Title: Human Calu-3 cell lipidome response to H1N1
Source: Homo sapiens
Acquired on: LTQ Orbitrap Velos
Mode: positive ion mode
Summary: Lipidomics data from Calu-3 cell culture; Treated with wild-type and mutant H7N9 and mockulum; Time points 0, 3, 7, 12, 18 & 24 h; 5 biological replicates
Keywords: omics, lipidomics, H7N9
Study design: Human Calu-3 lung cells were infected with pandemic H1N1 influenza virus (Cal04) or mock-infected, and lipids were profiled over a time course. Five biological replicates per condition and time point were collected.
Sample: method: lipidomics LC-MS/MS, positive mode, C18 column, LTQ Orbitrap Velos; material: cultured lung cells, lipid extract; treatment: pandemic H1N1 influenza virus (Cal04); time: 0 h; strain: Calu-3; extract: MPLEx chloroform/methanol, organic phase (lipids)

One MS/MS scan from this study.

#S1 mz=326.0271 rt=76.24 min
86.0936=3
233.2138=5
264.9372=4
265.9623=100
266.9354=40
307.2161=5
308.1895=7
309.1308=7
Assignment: Likely inorganic or metal-containing ion. This scan alone may not settle the call.
